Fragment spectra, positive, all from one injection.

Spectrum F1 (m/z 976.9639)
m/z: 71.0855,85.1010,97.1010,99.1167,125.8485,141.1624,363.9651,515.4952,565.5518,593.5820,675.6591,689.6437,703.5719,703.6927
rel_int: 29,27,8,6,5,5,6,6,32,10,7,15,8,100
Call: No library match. Formula: undetermined.

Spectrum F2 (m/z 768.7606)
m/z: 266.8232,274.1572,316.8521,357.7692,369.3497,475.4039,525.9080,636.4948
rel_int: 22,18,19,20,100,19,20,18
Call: Tentatively SE 28:1/24:0, CCCCCCCCCCCCCCCCCCCCCCCC(=O)OC1CCC2(C)C(=CCC3C2CCC2(C)C(C(C)CCC(C)C(C)C)CCC32)C1 or a related isomer (C52H94O2, [M+NH4]+).

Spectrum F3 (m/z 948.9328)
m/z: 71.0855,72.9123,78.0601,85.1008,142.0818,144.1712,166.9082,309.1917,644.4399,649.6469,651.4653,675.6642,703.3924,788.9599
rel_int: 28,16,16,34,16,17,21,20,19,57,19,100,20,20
ann: C5H11+,-,-,C6H13+,-,-,-,-,-,C43H85O3+,-,C45H87O3+,-,-
Call: Ion formula probably C61H122NO5+.

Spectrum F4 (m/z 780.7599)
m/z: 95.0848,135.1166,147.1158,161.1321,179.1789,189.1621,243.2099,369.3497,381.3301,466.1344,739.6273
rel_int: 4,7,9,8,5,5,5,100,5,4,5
ann: C7H11+,C10H15+,C11H15+,C12H17+,C13H23+,-,C18H27+,C27H45+,-,-,-
Call: Likely the lipid CE 26:1 (C53H94O2, [M+NH4]+).

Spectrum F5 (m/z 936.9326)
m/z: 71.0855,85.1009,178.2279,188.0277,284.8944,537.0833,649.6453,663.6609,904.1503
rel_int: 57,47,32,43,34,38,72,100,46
ann: C5H11+,C6H13+,-,-,-,-,C43H85O3+,C44H87O3+,-
Call: Ion formula probably C60H122NO5+.

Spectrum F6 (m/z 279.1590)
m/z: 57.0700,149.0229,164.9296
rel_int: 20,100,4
ann: C4H9+,C8H5O3+,-
Call: Tentatively Dibutyl phthalate, CCCCOC(=O)c1ccccc1C(=O)OCCCC or a related isomer (C16H22O4, [M+H]+). Class: Benzene and substituted derivatives.
Candidates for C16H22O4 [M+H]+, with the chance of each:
- Dibutyl phthalate, CCCCOC(=O)c1ccccc1C(=O)OCCCC 0.52
- Diisobutyl phthalate, CC(C)COC(=O)c1ccccc1C(=O)OCC(C)C 0.15
- not listed 0.33

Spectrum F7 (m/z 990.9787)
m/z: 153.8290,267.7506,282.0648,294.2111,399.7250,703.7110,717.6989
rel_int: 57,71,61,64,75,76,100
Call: Ion formula probably C64H128NO5+. Some main peaks are unassigned, so the spectrum may be mixed.

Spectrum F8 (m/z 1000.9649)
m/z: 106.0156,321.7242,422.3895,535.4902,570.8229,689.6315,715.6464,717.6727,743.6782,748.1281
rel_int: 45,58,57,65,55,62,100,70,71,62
ann: -,-,C31H50+•,-,-,C44H83NO4+•,C46H85NO4+•,C47H89O4+,C48H89NO4+•,-
Call: Ion formula probably C65H126NO5+. This ion alone may not settle the call.

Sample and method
Organism or sample type: Homo sapiens
Acquired on: Thermo Q Exactive Orbitrap
Material: prostate cancer cells
Genotype: empty vector control
Strain: CWR22res
Extract: butanol-methanol 1:1
Sample metadata: condition: CWR22res_EV; chromatography: Reversed phase; Acquity CSH C18 (100 x 2.1mm, 1.7um)
Title: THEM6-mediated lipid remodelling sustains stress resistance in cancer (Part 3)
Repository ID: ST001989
